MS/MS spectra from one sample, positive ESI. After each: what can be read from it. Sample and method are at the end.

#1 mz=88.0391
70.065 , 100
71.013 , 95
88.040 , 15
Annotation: The ion is C3H6NO2+. The spectrum may be mixed. Retention 1056 s. CE 53.

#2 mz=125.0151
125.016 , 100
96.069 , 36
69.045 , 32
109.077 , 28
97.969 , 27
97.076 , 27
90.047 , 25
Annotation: The ion is C7H6Cl+. Possibly formed in the source. Retention 1050 s. CE 53.

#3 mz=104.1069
104.107 , 100 "C5H14NO+ precursor"
60.081 , 44 "C3H10N+ loss of C2H4O"
58.066 , 35 "C3H8N+ loss of C2H6O"
59.073 , 4
89.075 , 1
66.891 , 1
Annotation: [M]+ of C5H14NO; best candidate, uncertain: Choline, C[N+](C)(C)CCO. Retention 1053 s. CE 53.
Possible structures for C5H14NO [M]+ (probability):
0.58 Choline, C[N+](C)(C)CCO
0.42 something else

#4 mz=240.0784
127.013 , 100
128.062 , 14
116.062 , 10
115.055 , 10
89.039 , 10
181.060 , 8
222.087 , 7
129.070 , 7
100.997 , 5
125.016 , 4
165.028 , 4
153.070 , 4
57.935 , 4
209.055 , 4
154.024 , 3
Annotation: Not annotated. The spectrum may be mixed. Retention 1073 s. CE 53.

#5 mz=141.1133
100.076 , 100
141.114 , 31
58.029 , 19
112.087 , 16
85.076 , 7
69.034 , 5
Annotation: Ion formula probably C6H13N4+. Much of the strong signal is not assigned to this ion. Retention 1082 s. CE 53.

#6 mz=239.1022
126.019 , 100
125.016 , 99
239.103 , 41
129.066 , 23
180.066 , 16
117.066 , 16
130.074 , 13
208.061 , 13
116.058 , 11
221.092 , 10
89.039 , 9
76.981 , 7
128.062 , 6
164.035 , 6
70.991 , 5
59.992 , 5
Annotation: The ion is C13H17ClNO+. The selected precursor is its M+1 isotope peak. Retention 1056 s. CE 53.

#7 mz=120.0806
120.081 , 100 "C8H10N+ precursor"
74.060 , 73
56.050 , 70 "C3H6N+ loss of C5H4"
103.055 , 68 "C8H7+ loss of NH3"
102.055 , 30
Annotation: The ion is C8H10N+. Possibly formed in the source. The spectrum may be mixed. Retention 1060 s. CE 53.

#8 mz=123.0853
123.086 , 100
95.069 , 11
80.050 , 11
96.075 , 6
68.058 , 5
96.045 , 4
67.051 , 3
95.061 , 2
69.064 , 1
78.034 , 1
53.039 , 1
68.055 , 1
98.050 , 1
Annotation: Mass differences fit HCN to 96.075. Retention 1082 s. CE 53.

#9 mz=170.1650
72.081 , 100 "C4H10N+ loss of C5H10N2"
99.092 , 80 "C5H11N2+ loss of C4H9N"
170.166 , 17 "C9H20N3+ precursor"
96.069 , 16
83.061 , 14 "C4H7N2+ loss of C5H13N"
91.952 , 12
154.069 , 11
60.005 , 10
Annotation: Likely formula C9H19N3 ([M+H]+, ion C9H20N3+). Retention 1067 s. CE 53.

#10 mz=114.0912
114.092 , 100 "C6H12NO+ precursor"
68.050 , 37 "C4H6N+ loss of C2H6O"
55.018 , 21 "C3H3O+ loss of C3H9N"
Annotation: The ion is C6H12NO+. This scan alone may not settle the call. The spectrum may be mixed. Retention 1060 s. CE 53.

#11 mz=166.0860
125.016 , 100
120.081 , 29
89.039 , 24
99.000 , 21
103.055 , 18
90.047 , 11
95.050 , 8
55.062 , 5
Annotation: The ion is C9H12NO2+. Much of the strong signal is not assigned to this ion. The spectrum may be mixed. Retention 1060 s. CE 53.

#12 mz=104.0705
60.081 , 100 "C3H10N+ loss of CO2"
58.066 , 75 "C3H8N+ loss of CH2O2"
59.073 , 6
104.071 , 6 "C4H10NO2+ precursor"
Annotation: Likely formula C4H9NO2 ([M+H]+, ion C4H10NO2+). The spectrum may be mixed. Retention 1053 s. CE 53.

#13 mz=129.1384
84.081 , 100 "C5H10N+ loss of C2H7N"
88.076 , 61
112.112 , 47 "C7H14N+ loss of NH3"
71.013 , 23
83.061 , 17
56.050 , 17 "C3H6N+ loss of C4H11N"
129.139 , 15 "C7H17N2+ precursor"
70.066 , 15 "C4H8N+ loss of C3H9N"
116.022 , 12
Annotation: Likely formula C7H16N2 ([M+H]+, ion C7H17N2+). The spectrum may be mixed. Retention 1073 s. CE 53.

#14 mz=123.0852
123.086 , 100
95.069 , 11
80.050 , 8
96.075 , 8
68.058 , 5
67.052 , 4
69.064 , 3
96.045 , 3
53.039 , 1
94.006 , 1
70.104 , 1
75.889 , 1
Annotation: Mass differences fit HCN to 96.075. Retention 1059 s. CE 53.

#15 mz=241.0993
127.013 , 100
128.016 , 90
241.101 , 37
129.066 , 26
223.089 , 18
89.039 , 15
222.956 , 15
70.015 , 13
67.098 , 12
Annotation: Mass differences fit H2O to 223.089. Retention 1076 s. CE 53.

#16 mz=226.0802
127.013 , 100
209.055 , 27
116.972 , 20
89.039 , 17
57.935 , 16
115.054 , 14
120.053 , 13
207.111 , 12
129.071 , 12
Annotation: The ion is C12H15ClNO+. The selected precursor is its M+2 isotope peak. Retention 1056 s. CE 53.

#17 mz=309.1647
84.081 , 100 "C5H10N+"
56.050 , 25 "C3H6N+"
309.166 , 16 "C12H25N2O7+ precursor"
67.055 , 14 "C5H7+"
225.123 , 11
82.065 , 11 "C5H8N+"
200.775 , 11
239.072 , 9
202.877 , 9
55.023 , 7
Annotation: [M+H]+ of C12H24N2O7; best candidate, uncertain: fructosyl-lysine, NC(CCCCNCC(=O)C(O)C(O)C(O)CO)C(=O)O. Retention 1056 s. CE 53.
Possible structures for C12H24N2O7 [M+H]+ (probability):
0.64 fructosyl-lysine, NC(CCCCNCC(=O)C(O)C(O)C(O)CO)C(=O)O
0.36 something else

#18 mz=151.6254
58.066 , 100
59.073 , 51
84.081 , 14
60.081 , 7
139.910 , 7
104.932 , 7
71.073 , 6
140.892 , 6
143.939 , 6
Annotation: No confident match or formula. Retention 1070 s. CE 53.

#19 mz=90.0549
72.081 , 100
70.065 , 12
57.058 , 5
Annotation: The ion is C3H8NO2+. Much of the strong signal is not assigned to this ion. Retention 1056 s. CE 53.

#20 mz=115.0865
70.065 , 100 "C4H8N+ loss of CH3NO"
115.087 , 9 "C5H11N2O+ precursor"
57.070 , 4 "C4H9+ loss of CH2N2O"
101.861 , 4
74.097 , 4
75.059 , 3
Annotation: Likely formula C5H10N2O ([M+H]+, ion C5H11N2O+). Likely class: Carboxylic acids and derivatives. Retention 1053 s. CE 53.
Possible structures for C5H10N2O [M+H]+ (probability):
0.26 prolinamide, NC(=O)C1CCCN1
0.04 3-aminopiperidin-2-one, NC1CCCNC1=O
0.70 something else

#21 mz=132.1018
86.097 , 100 "C5H12N+ loss of CH2O2"
70.065 , 19 "C4H8N+ loss of C2H6O2"
69.070 , 11 "C5H9+ loss of CH5NO2"
86.060 , 10 "C4H8NO+ loss of C2H6O"
68.050 , 9 "C4H6N+ loss of C2H8O2"
59.985 , 5
Annotation: Likely Leucine, CC(C)CC(N)C(=O)O or a close isomer (C6H13NO2, [M+H]+). Retention 1053 s. CE 53.
Possible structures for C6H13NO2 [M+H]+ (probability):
0.40 Leucine, CC(C)CC(N)C(=O)O
0.60 something else

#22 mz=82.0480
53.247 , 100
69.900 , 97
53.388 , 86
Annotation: The ion is C4H5N2+. The selected precursor is its M+1 isotope peak. Retention 1080 s. CE 53.

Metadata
Organism: Rattus norvegicus
Mass spectrometer: Thermo Q Exactive Orbitrap
Sample metadata: material: serum; health: chronic social isolation (depression model); treatment: vehicle (saline); time: 3 weeks treatment; chromatography: HILIC; SeQuant ZIC-HILIC (150 x 2.1mm,5um); group: Chronic social isolation
Dataset: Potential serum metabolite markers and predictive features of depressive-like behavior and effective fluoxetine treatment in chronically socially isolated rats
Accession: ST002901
